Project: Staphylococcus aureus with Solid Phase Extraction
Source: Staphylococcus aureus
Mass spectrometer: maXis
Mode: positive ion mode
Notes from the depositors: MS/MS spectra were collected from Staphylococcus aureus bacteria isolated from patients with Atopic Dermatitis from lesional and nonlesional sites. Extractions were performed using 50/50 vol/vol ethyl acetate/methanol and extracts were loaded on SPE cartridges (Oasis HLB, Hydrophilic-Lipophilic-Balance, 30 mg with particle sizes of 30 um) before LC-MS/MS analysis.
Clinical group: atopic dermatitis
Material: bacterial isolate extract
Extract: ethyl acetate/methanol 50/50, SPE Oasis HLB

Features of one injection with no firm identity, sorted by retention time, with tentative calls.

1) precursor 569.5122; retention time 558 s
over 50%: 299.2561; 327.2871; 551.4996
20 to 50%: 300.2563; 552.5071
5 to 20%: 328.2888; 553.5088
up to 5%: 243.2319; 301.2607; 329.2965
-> Tentative composition C35H69O5+.
Peak formulas, by exact mass: 243.2319: C15H31O2+ | 299.2561: C18H35O3+ | 327.2871: C20H39O3+ | 551.4996: C35H67O4+ (loss of H2O)

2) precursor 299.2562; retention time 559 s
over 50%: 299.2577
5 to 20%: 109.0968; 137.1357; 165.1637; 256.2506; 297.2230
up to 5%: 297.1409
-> C18H35O3+; most likely C18H34O3 as [M+H]+. No structure assigned.

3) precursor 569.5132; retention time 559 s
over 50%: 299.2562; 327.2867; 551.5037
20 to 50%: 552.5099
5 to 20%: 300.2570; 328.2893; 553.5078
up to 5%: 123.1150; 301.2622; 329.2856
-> Tentative composition C35H69O5+.
Peak formulas, by exact mass: 299.2562: C18H35O3+ | 327.2867: C20H39O3+ | 551.5037: C35H67O4+ (loss of H2O)

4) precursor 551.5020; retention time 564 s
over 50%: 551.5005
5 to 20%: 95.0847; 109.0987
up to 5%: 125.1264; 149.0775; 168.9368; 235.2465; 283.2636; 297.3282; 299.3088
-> Tentative composition C35H67O4+.

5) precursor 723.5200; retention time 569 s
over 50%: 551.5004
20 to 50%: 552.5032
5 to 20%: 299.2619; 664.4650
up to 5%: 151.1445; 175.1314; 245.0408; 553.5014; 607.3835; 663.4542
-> C38H76O10P+; most likely C38H75O10P as [M+H]+. No structure assigned. Likely class: Glycerophospholipids. Estimated probability 0.90.
Peak formulas, by exact mass: 551.5004: C35H67O4+ (loss of C3H9O6P)

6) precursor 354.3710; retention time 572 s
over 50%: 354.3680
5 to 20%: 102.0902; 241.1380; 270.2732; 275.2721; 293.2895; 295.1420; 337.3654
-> Ion formula C23H48NO+; adduct and structure open. This scan alone may not settle the call.

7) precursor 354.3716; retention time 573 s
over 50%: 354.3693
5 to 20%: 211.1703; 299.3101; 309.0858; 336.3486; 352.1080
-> Tentative composition C23H48NO+. This scan alone may not settle the call.

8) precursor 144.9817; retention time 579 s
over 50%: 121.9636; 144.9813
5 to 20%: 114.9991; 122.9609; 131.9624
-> Tentative composition C2H7ClO3P+. Much of the strong signal is not assigned to this ion.

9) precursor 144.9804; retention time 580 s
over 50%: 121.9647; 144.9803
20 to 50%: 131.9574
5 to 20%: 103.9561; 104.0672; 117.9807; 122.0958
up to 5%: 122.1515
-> Reads as inorganic or metal-containing ion. Estimated probability 0.80.

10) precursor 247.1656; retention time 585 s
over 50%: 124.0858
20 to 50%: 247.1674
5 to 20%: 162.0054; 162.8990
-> Tentative composition C12H19N6+. This scan alone may not settle the call. Estimated probability 0.90.
Peak formulas, by exact mass: 124.0858: C6H10N3+ (loss of C6H9N3) | 247.1674: C12H19N6+ precursor

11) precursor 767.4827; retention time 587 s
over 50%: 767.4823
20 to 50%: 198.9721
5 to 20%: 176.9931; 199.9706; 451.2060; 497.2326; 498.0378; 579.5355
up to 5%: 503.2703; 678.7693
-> Tentative composition C40H73NaO10P+.

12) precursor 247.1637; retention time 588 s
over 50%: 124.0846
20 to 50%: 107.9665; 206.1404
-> Tentative composition C12H19N6+. This scan alone may not settle the call. Estimated probability 0.89.
Peak formulas, by exact mass: 124.0846: C6H10N3+ (loss of C6H9N3) | 206.1404: C10H16N5+ (loss of C2H3N)

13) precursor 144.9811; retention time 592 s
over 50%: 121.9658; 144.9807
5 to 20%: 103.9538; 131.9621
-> Reads as inorganic or metal-containing ion. Estimated probability 0.80.

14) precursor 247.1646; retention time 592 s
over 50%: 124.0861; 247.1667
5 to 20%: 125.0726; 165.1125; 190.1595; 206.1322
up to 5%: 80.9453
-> Tentative composition C12H19N6+. Estimated probability 0.73.
Peak formulas, by exact mass: 124.0861: C6H10N3+ (loss of C6H9N3) | 165.1125: C8H13N4+ (loss of C4H6N2) | 247.1667: C12H19N6+ precursor

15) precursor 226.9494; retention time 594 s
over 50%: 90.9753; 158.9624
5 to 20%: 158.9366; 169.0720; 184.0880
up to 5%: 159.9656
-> Reads as inorganic or metal-containing ion. Estimated probability 0.80.
